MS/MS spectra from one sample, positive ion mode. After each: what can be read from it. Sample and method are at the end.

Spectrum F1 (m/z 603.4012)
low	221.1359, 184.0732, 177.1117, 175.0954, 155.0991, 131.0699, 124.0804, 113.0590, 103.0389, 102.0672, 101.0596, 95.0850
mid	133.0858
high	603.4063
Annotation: Low-mass fragments fit 103.0389 C4H7O3+, 95.0850 C7H11+. Retention time: 919 s.

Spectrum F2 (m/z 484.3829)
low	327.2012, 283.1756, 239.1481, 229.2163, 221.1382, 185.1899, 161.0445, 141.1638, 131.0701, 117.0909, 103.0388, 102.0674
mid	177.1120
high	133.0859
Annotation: [M+NH4]+ of C24H50O8; a weak lead is CCCCCCCCCCOCCOCCOCCOCCOCCOCCOCCO or something close to it. Retention time: 815 s.
Peaks:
  m/z 103.0388 C4H7O3+
  m/z 117.0909 C6H13O2+
  m/z 133.0859 C6H13O3+
  m/z 161.0445 C6H9O5+
  m/z 177.1120 C8H17O4+
  m/z 229.2163 C14H29O2+
  m/z 327.2012 C14H31O8+
Candidates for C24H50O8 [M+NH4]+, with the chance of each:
  CCCCCCCCCCOCCOCCOCCOCCOCCOCCOCCO, p=0.55
  CC(C)CCCCCCCOCCOCCOCCOCCOCCOCCOCCO, p=0.04
  other, p=0.41

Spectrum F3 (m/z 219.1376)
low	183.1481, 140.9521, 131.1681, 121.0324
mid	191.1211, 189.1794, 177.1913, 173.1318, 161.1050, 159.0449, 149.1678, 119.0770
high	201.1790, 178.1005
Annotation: Tentative composition C14H19O2+. This scan alone may not settle the call. Some main peaks are unassigned, so the spectrum may be mixed. Retention time: 581 s.

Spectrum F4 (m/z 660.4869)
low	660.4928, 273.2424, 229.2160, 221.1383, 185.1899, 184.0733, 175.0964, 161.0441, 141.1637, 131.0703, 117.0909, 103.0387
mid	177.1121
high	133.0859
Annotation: [M+NH4]+ of C32H66O12; a weak lead is CCCCCCCCCCOCCOCCOCCOCCOCCOCCOCCOCCOCCOCCOCCO or something close to it. Likely class: Organooxygen compounds. Retention time: 787 s.
Peaks:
  m/z 103.0387 C4H7O3+
  m/z 117.0909 C6H13O2+
  m/z 131.0703 C6H11O3+
  m/z 133.0859 C6H13O3+
  m/z 141.1637 C10H21+
  m/z 175.0964 C8H15O4+
  m/z 177.1121 C8H17O4+
  m/z 221.1383 C10H21O5+
  m/z 229.2160 C14H29O2+
  m/z 273.2424 C16H33O3+
  m/z 660.4928 C32H70NO12+ precursor
Candidates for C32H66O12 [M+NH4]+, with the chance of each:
  CCCCCCCCCCOCCOCCOCCOCCOCCOCCOCCOCCOCCOCCOCCO, p=0.64
  CC(C)CCCCCCCOCCOCCOCCOCCOCCOCCOCCOCCOCCOCCOCCO, p=0.03
  other, p=0.33

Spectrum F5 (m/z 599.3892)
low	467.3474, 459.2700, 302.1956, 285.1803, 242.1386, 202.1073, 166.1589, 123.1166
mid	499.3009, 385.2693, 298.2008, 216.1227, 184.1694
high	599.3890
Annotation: Low-mass fragments fit 166.1589 C11H20N+, 123.1166 C9H15+. Candidate ion formulas, none certain: C31H55N2O9+ 0.16. Retention time: 568 s.

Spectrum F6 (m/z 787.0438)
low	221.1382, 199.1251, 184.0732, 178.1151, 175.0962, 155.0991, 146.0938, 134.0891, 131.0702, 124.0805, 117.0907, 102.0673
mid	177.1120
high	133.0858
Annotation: Low-mass fragments fit 133.0858 C6H13O3+, 131.0702 C6H11O3+. Retention time: 1043 s.

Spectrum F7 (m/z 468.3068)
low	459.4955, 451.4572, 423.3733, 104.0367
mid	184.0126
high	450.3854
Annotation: Ion formula C22H47NO7P+; adduct and structure open. This scan alone may not settle the call. Some main peaks are unassigned, so the spectrum may be mixed. Retention time: 853 s.

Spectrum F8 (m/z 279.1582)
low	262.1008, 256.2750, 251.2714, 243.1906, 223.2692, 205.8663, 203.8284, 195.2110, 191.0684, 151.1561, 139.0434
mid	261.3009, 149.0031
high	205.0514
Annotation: Ion formula C16H23O4+; adduct and structure open. This scan alone may not settle the call. Some main peaks are unassigned, so the spectrum may be mixed. Retention time: 807 s.

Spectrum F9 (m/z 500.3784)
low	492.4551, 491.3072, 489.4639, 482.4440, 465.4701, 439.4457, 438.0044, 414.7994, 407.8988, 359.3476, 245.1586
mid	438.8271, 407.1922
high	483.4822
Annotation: Ion formula C24H54NO9+; adduct and structure open. This scan alone may not settle the call. Some main peaks are unassigned, so the spectrum may be mixed. Retention time: 591 s.

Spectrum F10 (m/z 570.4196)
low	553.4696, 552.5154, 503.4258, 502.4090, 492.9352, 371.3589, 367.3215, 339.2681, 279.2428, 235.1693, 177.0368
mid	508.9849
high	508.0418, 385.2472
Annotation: Ion formula C28H60NO10+; adduct and structure open. This scan alone may not settle the call. Some main peaks are unassigned, so the spectrum may be mixed. Retention time: 644 s.

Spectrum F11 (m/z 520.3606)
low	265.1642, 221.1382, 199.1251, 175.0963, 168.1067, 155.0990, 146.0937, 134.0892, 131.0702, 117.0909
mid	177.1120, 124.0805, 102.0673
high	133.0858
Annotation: Low-mass fragments fit 133.0858 C6H13O3+, 131.0702 C6H11O3+. Retention time: 814 s.

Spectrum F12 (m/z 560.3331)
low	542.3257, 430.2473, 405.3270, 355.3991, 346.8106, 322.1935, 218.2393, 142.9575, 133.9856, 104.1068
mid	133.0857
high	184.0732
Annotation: Tentative composition C28H51NO8P+. Retention time: 557 s.
Peaks:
  m/z 104.1068 C5H14NO+
  m/z 184.0732 C5H15NO4P+
  m/z 542.3257 C28H49NO7P+

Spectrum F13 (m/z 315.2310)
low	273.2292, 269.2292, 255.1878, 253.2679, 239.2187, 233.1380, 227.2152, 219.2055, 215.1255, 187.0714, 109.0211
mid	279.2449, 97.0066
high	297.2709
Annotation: Ion formula C21H31O2+; adduct and structure open. This scan alone may not settle the call. Some main peaks are unassigned, so the spectrum may be mixed. Retention time: 606 s.

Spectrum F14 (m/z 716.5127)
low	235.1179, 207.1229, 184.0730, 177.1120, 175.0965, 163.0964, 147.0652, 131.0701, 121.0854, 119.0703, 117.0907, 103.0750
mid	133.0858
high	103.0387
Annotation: Likely formula C35H70O13 ([M+NH4]+, ion C35H74NO13+). Retention time: 801 s.
Peaks:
  m/z 103.0387 C4H7O3+
  m/z 131.0701 C6H11O3+
  m/z 133.0858 C6H13O3+
  m/z 147.0652 C6H11O4+
  m/z 175.0965 C8H15O4+
  m/z 177.1120 C8H17O4+
  m/z 184.0730 C9H12O4+•
Candidates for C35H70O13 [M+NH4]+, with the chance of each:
  CCCCCCCCCCCCCOCCOCCOCCOCCOCCOCCOCCOCCOCCOCCOCC(=O)O, p=0.18
  CCCCCCCCCCCCCOC(=O)COCCOCCOCCOCCOCCOCCOCCOCCOCCOCCO (in silico), p=0.04
  CCCCCCCCCOCCOCCOCCOCCOCCOCCOCCOCCOCCOCCOCC(=O)OC(C)(C)C (in silico), p=0.03
  other, p=0.75

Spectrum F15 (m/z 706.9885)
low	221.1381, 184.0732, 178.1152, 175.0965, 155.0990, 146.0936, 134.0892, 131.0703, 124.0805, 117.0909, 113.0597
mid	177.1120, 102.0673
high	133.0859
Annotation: Low-mass fragments fit 133.0859 C6H13O3+, 131.0703 C6H11O3+. Retention time: 851 s.

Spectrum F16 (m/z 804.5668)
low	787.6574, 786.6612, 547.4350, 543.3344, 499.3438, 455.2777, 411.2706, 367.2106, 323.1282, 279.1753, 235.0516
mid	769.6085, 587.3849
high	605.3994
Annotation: Tentative composition C39H82NO15+. This scan alone may not settle the call. Retention time: 1079 s.

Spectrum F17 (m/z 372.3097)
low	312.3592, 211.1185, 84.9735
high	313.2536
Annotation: Ion formula C21H42NO4+; adduct and structure open. Some main peaks are unassigned, so the spectrum may be mixed. Retention time: 850 s.

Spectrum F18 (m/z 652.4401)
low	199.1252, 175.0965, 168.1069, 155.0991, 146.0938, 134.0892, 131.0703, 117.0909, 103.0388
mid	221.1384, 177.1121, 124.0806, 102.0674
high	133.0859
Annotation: Tentative composition C36H62NO9+. Retention time: 756 s.
Peaks:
  m/z 103.0388 C4H7O3+
  m/z 117.0909 C6H13O2+
  m/z 131.0703 C6H11O3+
  m/z 175.0965 C8H15O4+

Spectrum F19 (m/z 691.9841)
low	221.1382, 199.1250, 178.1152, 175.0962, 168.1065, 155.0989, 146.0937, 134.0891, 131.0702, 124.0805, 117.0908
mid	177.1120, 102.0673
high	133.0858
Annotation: Low-mass fragments fit 133.0858 C6H13O3+, 131.0702 C6H11O3+. Retention time: 964 s.

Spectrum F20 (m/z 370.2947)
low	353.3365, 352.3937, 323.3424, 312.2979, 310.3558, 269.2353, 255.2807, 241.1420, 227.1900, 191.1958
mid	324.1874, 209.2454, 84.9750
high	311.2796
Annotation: Tentative composition C21H40NO4+. This scan alone may not settle the call. Retention time: 680 s.

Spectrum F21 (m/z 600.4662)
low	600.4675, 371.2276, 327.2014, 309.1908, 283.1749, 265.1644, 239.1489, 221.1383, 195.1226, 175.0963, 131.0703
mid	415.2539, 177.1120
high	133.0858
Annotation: [M+NH4]+ of C30H62O10; probably Polidocanol, CCCCCCCCCCCCOCCOCCOCCOCCOCCOCCOCCOCCOCCO or a near isomer. Retention time: 1018 s.
Peaks:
  m/z 133.0858 C6H13O3+
  m/z 177.1120 C8H17O4+
  m/z 221.1383 C10H21O5+
  m/z 327.2014 C14H31O8+
  m/z 371.2276 C16H35O9+
  m/z 415.2539 C18H39O10+
  m/z 600.4675 C30H66NO10+ precursor
Candidates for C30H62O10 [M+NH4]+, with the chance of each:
  Polidocanol, CCCCCCCCCCCCOCCOCCOCCOCCOCCOCCOCCOCCOCCO, p=0.70
  other, p=0.30

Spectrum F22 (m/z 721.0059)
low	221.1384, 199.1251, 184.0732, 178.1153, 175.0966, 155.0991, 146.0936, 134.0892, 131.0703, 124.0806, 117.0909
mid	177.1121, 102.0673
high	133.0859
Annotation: Low-mass fragments fit 133.0859 C6H13O3+, 131.0703 C6H11O3+. Retention time: 1070 s.

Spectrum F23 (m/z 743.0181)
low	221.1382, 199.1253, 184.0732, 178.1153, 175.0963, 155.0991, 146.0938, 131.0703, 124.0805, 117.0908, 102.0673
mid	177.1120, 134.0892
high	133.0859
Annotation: Low-mass fragments fit 133.0859 C6H13O3+, 131.0703 C6H11O3+. Retention time: 1064 s.

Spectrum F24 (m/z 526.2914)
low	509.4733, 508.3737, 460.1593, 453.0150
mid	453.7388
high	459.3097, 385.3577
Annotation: Ion formula C27H45NO7P+; adduct and structure open. This scan alone may not settle the call. Some main peaks are unassigned, so the spectrum may be mixed. Retention time: 924 s.

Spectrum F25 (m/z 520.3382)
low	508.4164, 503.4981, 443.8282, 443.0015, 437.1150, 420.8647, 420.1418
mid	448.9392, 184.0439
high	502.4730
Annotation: Tentative composition C26H51NO7P+. Some main peaks are unassigned, so the spectrum may be mixed. Retention time: 1051 s.

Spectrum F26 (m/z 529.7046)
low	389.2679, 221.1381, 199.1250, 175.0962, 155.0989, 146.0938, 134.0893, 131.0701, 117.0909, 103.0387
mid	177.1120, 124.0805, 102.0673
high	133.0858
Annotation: Low-mass fragments fit 133.0858 C6H13O3+, 103.0387 C4H7O3+. Retention time: 1038 s.

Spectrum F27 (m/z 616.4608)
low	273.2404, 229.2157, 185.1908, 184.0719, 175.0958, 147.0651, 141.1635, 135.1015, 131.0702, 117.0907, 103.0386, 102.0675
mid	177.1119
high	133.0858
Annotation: [M+NH4]+ of C30H62O11; a weak lead is CCCCCCCCCCOCCOCCOCCOCCOCCOCCOCCOCCOCCOCCO or something close to it. Likely class: Organooxygen compounds. Retention time: 799 s.
Peaks:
  m/z 103.0386 C4H7O3+
  m/z 117.0907 C6H13O2+
  m/z 131.0702 C6H11O3+
  m/z 133.0858 C6H13O3+
  m/z 177.1119 C8H17O4+
Candidates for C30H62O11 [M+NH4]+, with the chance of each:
  CCCCCCCCCCOCCOCCOCCOCCOCCOCCOCCOCCOCCOCCO, p=0.58
  other, p=0.42

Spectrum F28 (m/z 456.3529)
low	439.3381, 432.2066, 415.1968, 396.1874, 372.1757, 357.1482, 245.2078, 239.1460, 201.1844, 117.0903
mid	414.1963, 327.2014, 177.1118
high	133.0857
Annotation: Unassigned. Retention time: 575 s.

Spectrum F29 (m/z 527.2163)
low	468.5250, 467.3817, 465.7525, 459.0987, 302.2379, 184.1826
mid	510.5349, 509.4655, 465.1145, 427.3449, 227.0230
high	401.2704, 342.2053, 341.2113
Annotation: Tentative composition C22H41O10P2+. This scan alone may not settle the call. Some main peaks are unassigned, so the spectrum may be mixed. Retention time: 590 s.

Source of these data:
Species: Papio anubis
Acquired on: LTQ Orbitrap Velos (Thermo Scientific)
Study design: Study of how moderate maternal nutrient restriction causing intrauterine growth restriction affects fetal baboon cardiac tissue. Lipidomics of fetal heart tissue was done, with fetuses from control-fed or 70% diet-restricted mothers.
Material: fetal cardiac tissue
Study: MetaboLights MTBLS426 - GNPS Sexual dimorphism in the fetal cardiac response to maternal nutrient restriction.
Tags: Papio anubis
